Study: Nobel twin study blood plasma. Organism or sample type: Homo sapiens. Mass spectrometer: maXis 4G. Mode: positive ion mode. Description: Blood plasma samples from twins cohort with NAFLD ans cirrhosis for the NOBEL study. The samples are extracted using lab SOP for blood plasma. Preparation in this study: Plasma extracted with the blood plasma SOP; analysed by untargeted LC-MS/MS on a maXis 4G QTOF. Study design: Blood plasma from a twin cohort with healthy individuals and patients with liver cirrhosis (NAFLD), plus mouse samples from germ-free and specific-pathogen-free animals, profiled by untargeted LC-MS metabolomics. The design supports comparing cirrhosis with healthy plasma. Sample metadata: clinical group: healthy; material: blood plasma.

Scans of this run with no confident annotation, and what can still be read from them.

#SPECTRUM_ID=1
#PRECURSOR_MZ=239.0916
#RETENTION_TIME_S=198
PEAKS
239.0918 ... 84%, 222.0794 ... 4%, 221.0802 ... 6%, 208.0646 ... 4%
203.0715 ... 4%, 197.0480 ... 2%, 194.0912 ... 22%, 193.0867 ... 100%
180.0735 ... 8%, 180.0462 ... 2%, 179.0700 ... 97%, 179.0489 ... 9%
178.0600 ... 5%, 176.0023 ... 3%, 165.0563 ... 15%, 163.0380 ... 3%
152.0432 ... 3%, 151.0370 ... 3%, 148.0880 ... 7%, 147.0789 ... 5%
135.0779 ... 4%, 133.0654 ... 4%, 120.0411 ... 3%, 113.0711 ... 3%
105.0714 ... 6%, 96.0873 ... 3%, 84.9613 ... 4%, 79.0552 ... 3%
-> C12H15O5+; most likely C12H14O5 as [M+H]+. No structure assigned. A better scan would help confirm this.
Peak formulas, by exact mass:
- 133.0654 C9H9O+ (C3H6O4 lost)
- 179.0700 C10H11O3+ (C2H4O2 lost)
- 193.0867 C11H13O3+ (CH2O2 lost)
- 221.0802 C12H13O4+ (H2O lost)
- 239.0918 C12H15O5+ (precursor)
Candidates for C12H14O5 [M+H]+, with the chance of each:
- 3-carboxy-4-methyl-5-propylene-2-furanpropanoic acid, CC=Cc1oc(CCC(=O)O)c(C(=O)O)c1C (0.19)
- 3,4-dimethyl-5-carboxyethyl-2-furanacrylic acid, Cc1c(C=CC(=O)O)oc(CCC(=O)O)c1C (0.04)
- something else (0.77)

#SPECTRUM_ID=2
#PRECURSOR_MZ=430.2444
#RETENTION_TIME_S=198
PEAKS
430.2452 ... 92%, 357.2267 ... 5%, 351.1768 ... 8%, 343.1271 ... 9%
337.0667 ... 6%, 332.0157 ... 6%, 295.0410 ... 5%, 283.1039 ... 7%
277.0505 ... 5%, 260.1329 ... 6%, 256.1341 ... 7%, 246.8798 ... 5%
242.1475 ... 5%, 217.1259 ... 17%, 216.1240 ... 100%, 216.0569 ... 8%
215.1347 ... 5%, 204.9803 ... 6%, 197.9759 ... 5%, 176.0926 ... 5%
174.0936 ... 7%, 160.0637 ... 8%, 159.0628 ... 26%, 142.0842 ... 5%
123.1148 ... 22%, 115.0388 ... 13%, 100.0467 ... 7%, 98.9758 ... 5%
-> Best ion formula, uncertain: C21H36NO8+. A better scan would help confirm this.
Peak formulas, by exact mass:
- 115.0388 C5H7O3+
- 176.0926 C7H14NO4+
- 216.1240 C10H18NO4+
- 357.2267 C19H33O6+ (C2H3NO2 lost)
- 430.2452 C21H36NO8+ (precursor)

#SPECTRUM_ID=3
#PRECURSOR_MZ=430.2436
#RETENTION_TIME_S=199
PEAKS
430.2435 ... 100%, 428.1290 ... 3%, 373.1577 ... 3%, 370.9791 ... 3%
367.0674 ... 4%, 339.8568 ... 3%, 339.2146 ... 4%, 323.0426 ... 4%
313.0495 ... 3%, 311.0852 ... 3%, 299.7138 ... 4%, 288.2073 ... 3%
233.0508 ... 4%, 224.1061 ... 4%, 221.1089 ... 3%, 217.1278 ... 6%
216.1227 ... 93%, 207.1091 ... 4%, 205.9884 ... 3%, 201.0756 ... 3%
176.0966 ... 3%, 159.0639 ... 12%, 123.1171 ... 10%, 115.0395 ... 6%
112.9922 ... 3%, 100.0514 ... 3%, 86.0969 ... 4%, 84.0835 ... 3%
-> Best ion formula, uncertain: C21H36NO8+.
Peak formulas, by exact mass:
- 115.0395 C5H7O3+
- 123.1171 C9H15+
- 216.1227 C10H18NO4+
- 224.1061 C15H14NO+
- 430.2435 C21H36NO8+ (precursor)

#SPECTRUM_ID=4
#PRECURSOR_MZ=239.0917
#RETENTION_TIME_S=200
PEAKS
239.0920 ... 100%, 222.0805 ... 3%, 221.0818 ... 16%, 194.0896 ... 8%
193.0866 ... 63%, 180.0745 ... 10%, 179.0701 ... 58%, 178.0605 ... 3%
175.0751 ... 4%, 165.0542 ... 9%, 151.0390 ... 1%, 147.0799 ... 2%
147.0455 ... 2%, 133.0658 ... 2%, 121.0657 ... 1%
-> C12H15O5+; most likely C12H14O5 as [M+H]+. No structure assigned.
Peak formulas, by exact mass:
- 165.0542 C9H9O3+ (C3H6O2 lost)
- 175.0751 C11H11O2+ (CH2O2 + H2O lost)
- 179.0701 C10H11O3+ (C2H4O2 lost)
- 193.0866 C11H13O3+ (CH2O2 lost)
- 221.0818 C12H13O4+ (H2O lost)
- 239.0920 C12H15O5+ (precursor)
Candidates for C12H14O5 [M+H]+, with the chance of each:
- 3-carboxy-4-methyl-5-propylene-2-furanpropanoic acid, CC=Cc1oc(CCC(=O)O)c(C(=O)O)c1C (0.32)
- 3,4-dimethyl-5-carboxyethyl-2-furanacrylic acid, Cc1c(C=CC(=O)O)oc(CCC(=O)O)c1C (0.05)
- something else (0.63)

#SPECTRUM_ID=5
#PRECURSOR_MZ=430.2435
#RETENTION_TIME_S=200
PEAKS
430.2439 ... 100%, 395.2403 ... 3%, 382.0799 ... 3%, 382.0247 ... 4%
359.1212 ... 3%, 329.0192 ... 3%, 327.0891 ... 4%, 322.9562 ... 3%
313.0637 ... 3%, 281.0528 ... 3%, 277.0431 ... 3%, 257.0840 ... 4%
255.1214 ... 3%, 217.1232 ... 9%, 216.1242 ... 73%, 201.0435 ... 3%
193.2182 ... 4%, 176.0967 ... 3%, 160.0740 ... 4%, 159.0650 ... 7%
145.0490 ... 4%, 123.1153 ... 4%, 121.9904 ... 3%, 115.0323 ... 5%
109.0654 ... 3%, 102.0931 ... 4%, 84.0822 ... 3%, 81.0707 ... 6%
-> Best ion formula, uncertain: C21H36NO8+.

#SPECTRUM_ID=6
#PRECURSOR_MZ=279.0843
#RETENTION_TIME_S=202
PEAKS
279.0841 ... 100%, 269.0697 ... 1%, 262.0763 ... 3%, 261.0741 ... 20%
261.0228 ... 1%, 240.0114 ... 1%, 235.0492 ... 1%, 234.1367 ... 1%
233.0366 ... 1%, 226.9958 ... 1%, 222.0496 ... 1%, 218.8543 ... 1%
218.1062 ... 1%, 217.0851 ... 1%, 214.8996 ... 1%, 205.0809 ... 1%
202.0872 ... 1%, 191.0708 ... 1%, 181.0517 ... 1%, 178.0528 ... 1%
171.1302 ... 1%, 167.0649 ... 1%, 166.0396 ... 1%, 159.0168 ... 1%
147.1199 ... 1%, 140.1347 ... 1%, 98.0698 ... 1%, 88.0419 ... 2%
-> Best ion formula, uncertain: C12H16NaO6+.
Peak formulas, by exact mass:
- 191.0708 C11H11O3+ (CH5NaO3 lost)
- 261.0741 C12H14NaO5+ (H2O lost)
- 279.0841 C12H16NaO6+ (precursor)

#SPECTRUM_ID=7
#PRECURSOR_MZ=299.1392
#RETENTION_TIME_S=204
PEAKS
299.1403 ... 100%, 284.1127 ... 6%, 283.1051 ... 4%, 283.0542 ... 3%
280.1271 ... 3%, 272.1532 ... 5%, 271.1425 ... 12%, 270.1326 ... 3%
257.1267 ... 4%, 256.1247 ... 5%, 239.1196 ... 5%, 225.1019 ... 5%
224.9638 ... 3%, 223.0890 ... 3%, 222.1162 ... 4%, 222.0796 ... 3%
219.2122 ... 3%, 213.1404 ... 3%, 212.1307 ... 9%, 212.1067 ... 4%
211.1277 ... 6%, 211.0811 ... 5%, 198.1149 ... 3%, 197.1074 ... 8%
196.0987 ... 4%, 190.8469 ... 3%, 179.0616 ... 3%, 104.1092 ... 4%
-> Best ion formula, uncertain: C17H19N2O3+.

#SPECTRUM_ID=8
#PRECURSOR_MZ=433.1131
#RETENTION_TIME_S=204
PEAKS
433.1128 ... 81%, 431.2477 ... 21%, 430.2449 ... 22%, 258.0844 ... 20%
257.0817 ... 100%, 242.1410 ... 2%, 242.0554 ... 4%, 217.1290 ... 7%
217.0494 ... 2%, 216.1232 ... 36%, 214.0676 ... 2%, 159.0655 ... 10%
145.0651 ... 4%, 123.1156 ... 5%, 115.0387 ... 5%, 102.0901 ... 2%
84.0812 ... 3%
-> Best ion formula, uncertain: C21H21O10+.
Peak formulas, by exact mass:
- 115.0387 C5H7O3+
- 159.0655 C7H11O4+
- 257.0817 C15H13O4+ (C6H8O6 lost)
- 433.1128 C21H21O10+ (precursor)

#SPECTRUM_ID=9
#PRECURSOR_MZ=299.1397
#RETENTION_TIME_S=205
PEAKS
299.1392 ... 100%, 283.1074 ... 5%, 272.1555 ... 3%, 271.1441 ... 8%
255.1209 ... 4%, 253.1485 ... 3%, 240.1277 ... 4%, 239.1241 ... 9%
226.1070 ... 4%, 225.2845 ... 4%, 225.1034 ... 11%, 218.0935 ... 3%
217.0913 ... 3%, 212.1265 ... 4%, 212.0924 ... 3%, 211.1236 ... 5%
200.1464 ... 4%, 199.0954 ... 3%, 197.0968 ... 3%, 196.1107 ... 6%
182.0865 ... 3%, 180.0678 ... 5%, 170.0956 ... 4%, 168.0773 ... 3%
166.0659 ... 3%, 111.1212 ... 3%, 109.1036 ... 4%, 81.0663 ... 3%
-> Best ion formula, uncertain: C17H19N2O3+. A better scan would help confirm this.

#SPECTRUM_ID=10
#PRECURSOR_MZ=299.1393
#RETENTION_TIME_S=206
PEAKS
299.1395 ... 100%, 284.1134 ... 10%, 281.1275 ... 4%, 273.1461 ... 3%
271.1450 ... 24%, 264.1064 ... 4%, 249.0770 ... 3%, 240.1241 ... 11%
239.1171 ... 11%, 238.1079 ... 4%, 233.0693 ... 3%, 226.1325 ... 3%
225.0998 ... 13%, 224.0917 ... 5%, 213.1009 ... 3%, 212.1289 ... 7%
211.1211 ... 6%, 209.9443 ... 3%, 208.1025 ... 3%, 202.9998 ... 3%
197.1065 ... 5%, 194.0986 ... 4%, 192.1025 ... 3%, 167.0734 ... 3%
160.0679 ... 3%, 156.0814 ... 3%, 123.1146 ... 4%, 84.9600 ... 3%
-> C17H19N2O3+; most likely C17H18N2O3 as [M+H]+. No structure assigned.

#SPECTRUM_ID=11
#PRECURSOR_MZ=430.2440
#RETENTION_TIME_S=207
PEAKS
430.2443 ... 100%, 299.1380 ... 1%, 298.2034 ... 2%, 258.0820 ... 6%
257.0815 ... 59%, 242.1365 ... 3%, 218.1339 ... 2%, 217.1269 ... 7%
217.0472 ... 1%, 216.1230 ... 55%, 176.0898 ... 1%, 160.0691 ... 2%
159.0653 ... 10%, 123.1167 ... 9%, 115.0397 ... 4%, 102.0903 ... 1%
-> Best ion formula, uncertain: C21H36NO8+. A better scan would help confirm this.
Peak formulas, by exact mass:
- 115.0397 C5H7O3+
- 123.1167 C9H15+
- 159.0653 C7H11O4+
- 216.1230 C10H18NO4+
- 430.2443 C21H36NO8+ (precursor)

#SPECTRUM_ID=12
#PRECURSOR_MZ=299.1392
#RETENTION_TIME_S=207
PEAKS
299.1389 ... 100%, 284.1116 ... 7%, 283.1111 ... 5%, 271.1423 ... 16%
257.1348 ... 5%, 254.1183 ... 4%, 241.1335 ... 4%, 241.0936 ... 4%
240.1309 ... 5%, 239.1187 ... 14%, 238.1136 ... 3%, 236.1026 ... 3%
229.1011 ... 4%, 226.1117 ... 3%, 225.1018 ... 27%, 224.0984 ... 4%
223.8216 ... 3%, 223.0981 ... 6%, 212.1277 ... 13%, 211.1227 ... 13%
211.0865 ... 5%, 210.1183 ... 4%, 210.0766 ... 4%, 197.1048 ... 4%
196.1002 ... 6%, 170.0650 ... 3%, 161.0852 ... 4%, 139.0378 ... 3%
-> C17H19N2O3+; most likely C17H18N2O3 as [M+H]+. No structure assigned.

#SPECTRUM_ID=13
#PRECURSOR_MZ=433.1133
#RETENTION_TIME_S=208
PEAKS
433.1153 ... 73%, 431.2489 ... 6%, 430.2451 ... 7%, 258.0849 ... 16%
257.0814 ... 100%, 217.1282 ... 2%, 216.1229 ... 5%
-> Best ion formula, uncertain: C21H21O10+.
Peak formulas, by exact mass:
- 257.0814 C15H13O4+ (C6H8O6 lost)
- 433.1153 C21H21O10+ (precursor)

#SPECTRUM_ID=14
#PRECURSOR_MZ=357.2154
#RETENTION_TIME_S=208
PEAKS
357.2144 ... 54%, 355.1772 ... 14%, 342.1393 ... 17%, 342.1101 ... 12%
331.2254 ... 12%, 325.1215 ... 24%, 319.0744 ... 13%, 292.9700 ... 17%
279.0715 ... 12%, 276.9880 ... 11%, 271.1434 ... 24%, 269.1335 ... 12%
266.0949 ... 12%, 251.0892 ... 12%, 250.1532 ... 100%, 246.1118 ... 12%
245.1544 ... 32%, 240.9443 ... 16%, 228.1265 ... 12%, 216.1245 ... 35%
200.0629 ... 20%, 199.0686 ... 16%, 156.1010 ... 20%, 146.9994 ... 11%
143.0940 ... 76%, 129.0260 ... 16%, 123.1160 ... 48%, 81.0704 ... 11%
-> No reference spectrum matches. No formula scored well. By mass alone: 81.0704 C6H9+.

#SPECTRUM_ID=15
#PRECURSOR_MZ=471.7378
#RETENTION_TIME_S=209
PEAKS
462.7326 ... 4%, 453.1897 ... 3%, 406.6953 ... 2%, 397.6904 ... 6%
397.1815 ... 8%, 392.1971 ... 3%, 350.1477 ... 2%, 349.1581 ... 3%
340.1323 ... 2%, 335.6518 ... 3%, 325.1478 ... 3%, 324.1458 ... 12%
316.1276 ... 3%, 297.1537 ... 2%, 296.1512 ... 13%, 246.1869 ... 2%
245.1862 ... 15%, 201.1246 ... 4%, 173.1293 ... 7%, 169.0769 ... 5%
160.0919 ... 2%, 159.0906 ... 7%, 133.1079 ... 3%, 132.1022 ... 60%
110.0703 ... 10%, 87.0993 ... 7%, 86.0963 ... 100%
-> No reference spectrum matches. No formula scored well. By mass alone: 132.1022 C6H14NO2+, 86.0963 C5H12N+. Possible markers: 86.0963 (leucine or isoleucine immonium).

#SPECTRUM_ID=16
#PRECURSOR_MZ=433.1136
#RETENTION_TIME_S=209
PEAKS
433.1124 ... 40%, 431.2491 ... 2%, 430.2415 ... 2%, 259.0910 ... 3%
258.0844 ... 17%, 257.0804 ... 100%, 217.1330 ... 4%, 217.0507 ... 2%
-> Best ion formula, uncertain: C21H21O10+.
Peak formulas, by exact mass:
- 257.0804 C15H13O4+ (C6H8O6 lost)
- 433.1124 C21H21O10+ (precursor)

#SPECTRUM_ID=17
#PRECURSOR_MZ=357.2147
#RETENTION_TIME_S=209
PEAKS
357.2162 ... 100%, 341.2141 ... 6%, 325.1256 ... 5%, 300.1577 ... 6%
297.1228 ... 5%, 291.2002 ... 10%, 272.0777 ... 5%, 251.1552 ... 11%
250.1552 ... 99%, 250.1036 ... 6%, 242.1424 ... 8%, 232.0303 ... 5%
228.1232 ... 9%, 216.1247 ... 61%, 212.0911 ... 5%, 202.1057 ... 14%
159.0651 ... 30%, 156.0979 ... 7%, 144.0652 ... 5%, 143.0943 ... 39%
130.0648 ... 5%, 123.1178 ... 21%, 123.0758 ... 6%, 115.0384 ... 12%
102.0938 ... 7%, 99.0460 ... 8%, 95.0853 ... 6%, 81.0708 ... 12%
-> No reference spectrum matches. No formula scored well. By mass alone: 115.0384 C5H7O3+, 95.0853 C7H11+.

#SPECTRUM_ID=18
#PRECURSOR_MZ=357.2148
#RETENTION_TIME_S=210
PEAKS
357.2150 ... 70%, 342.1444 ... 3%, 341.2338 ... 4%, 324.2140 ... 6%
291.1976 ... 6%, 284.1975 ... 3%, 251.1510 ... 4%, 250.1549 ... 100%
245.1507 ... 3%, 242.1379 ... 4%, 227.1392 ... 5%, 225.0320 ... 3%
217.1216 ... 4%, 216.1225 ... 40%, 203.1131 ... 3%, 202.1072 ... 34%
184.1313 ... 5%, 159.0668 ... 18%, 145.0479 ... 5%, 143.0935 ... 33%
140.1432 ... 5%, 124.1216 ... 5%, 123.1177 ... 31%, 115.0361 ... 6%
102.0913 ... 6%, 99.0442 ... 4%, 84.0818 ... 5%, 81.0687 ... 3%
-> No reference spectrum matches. No formula scored well. By mass alone: 102.0913 C5H12NO+.

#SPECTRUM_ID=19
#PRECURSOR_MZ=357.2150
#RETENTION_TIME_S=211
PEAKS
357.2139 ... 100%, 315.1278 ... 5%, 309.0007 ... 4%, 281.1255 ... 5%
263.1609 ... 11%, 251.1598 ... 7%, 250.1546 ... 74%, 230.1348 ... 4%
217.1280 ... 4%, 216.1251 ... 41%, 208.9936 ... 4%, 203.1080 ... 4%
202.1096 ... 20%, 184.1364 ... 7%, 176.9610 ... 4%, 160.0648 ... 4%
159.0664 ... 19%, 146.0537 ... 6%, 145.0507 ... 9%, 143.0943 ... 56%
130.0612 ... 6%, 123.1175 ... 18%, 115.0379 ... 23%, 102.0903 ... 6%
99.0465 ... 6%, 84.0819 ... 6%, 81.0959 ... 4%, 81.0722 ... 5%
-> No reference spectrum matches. No formula scored well. By mass alone: 145.0507 C7H5N4+.
